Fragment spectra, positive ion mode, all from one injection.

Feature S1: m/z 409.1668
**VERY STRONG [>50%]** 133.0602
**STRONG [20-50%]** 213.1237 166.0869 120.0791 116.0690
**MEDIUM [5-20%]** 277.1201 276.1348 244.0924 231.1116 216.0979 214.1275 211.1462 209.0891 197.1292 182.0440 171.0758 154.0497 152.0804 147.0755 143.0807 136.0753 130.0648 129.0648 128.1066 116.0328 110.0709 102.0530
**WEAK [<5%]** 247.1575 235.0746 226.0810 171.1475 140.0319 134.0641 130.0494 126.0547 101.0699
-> [M+H]+ of C18H24N4O7; a weak lead is Asp-Gln-Phe, NC(=O)CCC(NC(=O)C(N)CC(=O)O)C(=O)NC(Cc1ccccc1)C(=O)O or something close to it. Likely class: Polypeptides. Retention time: 2.3 min.
Candidates for C18H24N4O7 [M+H]+, with the chance of each: Asp-Gln-Phe, NC(=O)CCC(NC(=O)C(N)CC(=O)O)C(=O)NC(Cc1ccccc1)C(=O)O 0.69; none of these 0.31
Peaks: 101.0699 = C4H9N2O+; 110.0709 = C5H8N3+; 116.0328 = C4H6NO3+; 116.0690 = C5H10NO2+; 120.0791 = C8H10N+; 126.0547 = C6H8NO2+; 128.1066 = C7H14NO+; 129.0648 = C5H9N2O2+; 130.0494 = C5H8NO3+; 130.0648 = C9H8N+; 133.0602 = C4H9N2O3+; 136.0753 = C8H10NO+; 143.0807 = C6H11N2O2+; 147.0755 = C5H11N2O3+; 152.0804 = C7H10N3O+; 154.0497 = C7H8NO3+; 166.0869 = C9H12NO2+; 171.0758 = C7H11N2O3+; 171.1475 = C9H19N2O+; 182.0440 = C8H8NO4+; 211.1462 = C16H19+; 216.0979 = C8H14N3O4+; 231.1116 = C13H15N2O2+; 235.0746 = C16H11O2+; 244.0924 = C9H14N3O5+

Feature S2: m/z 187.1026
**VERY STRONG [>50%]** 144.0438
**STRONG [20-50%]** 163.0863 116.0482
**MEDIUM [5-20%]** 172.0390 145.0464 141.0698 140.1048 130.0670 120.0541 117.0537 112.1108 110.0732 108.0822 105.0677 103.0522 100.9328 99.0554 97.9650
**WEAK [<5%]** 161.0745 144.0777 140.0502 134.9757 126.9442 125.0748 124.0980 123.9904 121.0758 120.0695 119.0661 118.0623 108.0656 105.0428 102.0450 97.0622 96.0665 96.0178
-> By mass alone: 112.1108 C7H14N+. Retention time: 3.8 min.

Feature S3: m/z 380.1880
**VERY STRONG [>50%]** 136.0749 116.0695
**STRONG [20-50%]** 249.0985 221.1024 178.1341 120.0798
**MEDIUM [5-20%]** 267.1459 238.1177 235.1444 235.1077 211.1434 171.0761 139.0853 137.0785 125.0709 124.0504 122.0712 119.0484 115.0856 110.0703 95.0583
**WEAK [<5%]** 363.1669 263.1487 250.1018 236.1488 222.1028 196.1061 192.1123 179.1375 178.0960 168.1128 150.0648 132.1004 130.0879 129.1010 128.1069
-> By mass alone: 116.0695 C5H10NO2+, 115.0856 C5H11N2O+. Retention time: 4.4 min.

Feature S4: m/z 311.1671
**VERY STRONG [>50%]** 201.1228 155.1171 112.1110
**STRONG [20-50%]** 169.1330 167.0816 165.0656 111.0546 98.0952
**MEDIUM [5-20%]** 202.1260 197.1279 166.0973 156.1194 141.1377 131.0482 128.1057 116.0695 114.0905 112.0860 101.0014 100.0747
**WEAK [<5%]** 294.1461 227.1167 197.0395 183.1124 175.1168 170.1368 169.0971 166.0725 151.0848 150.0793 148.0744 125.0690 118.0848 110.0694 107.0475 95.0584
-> By mass alone: 141.1377 C8H17N2+, 116.0695 C5H10NO2+, 112.1110 C7H14N+, 98.0952 C6H12N+. Retention time: 4.4 min.

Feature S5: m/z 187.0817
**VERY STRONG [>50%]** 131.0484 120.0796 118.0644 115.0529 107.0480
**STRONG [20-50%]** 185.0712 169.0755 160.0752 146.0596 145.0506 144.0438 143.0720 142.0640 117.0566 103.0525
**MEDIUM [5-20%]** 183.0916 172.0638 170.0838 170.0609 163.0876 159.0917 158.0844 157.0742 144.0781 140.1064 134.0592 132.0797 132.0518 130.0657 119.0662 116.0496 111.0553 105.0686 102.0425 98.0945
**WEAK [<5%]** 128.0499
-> By mass alone: 111.0553 C5H7N2O+. Retention time: 4.5 min.

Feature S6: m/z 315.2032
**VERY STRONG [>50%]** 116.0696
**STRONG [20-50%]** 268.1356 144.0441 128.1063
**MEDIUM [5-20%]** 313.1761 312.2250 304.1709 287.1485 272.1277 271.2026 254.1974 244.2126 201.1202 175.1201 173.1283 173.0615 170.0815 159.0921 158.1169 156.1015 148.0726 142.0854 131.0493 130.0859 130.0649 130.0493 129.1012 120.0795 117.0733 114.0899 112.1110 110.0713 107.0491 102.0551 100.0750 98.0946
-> By mass alone: 116.0696 C5H10NO2+, 112.1110 C7H14N+, 102.0551 C4H8NO2+, 98.0946 C6H12N+. Retention time: 4.5 min.

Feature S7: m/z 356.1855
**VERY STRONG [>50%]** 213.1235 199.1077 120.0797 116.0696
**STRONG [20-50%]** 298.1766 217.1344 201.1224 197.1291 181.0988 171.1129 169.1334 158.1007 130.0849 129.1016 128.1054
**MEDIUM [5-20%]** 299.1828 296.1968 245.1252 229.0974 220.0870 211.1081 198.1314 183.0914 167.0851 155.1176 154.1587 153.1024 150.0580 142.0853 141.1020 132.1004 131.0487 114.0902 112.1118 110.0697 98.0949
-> By mass alone: 154.1587 C10H20N+, 116.0696 C5H10NO2+, 112.1118 C7H14N+, 98.0949 C6H12N+. Retention time: 4.9 min.

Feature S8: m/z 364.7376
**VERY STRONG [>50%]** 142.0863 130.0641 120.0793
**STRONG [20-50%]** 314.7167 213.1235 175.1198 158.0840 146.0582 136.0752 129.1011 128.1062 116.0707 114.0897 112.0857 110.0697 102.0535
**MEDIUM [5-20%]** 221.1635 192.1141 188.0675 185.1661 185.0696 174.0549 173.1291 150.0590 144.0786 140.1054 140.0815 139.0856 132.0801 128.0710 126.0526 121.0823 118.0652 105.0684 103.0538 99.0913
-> By mass alone: 116.0707 C5H10NO2+, 102.0535 C4H8NO2+, 99.0913 C5H11N2+. Retention time: 5.0 min.

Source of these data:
Sample origin: Photorhabdus or Xenorhabdus
Instrument: impact
Preparation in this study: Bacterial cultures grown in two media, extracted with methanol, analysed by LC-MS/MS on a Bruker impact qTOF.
This injection: material: bacterial culture extract; extract: methanol; method: Bruker impact qTOF LC-MS/MS
Title: PhotoXeno Thai screen
Tags: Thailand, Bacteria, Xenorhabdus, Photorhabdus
